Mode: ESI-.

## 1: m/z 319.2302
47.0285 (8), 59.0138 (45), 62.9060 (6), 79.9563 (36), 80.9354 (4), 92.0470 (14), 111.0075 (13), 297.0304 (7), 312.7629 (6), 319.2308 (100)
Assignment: Formula candidates: C17H35O3S- 0.54. Top candidate: [M-H]- of C17H36O3S. RT = 16.7 min CE 20.

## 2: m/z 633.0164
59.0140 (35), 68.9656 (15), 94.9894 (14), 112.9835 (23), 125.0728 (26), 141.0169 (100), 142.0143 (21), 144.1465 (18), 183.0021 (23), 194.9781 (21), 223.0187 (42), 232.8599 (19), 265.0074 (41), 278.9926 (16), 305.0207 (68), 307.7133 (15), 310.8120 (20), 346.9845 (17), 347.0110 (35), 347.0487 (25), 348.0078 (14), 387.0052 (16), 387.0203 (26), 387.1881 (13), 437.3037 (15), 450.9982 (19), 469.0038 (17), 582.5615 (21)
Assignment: No annotation. RT = 16.8 min CE 20.

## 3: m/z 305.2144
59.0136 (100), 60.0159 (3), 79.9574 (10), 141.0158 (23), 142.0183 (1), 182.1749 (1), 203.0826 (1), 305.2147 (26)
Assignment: Formula candidates: C19H29O3- 0.08. The spectrum may be mixed. RT = 16.8 min CE 20.

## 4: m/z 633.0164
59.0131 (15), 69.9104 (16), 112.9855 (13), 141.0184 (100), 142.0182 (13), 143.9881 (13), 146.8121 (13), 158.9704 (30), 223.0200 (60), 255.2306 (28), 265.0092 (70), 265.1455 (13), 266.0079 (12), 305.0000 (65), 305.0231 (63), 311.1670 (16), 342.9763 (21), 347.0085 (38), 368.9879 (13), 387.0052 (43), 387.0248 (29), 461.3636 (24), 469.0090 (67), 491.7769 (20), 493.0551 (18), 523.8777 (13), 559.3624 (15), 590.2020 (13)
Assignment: Formula candidates: C22H18O20P- 0.10. RT = 16.9 min CE 20.

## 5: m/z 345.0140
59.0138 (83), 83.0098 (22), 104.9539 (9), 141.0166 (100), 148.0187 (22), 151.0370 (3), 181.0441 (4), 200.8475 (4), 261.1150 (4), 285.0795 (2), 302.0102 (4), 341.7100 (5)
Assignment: Reads as salt cluster ion (C8H13O9Na4-). This scan alone may not settle the call. Confidence 0.89. RT = 16.9 min CE 20.

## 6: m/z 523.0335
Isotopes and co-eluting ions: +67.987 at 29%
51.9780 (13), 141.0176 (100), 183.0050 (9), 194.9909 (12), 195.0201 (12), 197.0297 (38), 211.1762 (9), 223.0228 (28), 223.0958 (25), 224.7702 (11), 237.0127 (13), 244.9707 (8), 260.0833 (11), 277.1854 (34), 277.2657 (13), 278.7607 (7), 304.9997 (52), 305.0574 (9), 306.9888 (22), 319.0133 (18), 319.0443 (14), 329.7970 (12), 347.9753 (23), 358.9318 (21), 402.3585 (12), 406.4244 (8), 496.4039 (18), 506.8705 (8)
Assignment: Formula candidates: C14H20O19P- 0.39. RT = 16.9 min CE 20.

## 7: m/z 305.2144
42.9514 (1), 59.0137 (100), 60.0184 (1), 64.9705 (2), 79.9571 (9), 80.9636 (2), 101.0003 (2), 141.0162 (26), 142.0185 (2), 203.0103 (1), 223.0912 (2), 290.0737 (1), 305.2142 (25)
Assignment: Formula candidates: C16H33O3S- 0.12. The spectrum may be mixed. RT = 17.0 min CE 20.

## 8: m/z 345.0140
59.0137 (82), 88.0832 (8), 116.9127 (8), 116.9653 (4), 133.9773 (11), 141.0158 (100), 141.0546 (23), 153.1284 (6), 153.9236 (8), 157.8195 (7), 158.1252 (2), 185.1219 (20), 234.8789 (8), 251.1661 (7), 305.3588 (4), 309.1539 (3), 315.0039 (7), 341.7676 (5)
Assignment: Reads as salt cluster ion (C8H13O9Na4-). This scan alone may not settle the call. Confidence 0.89. RT = 17.0 min CE 20.

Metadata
Organism listed for the study: Mesocricetus auratus
MS platform: Agilent 6545 QTOF
Sample: chromatography: Reversed phase; Agilent InfinityLab Poroshell 120 EC-C18 (100 x 3mm,2.7um); material: Brain
Study: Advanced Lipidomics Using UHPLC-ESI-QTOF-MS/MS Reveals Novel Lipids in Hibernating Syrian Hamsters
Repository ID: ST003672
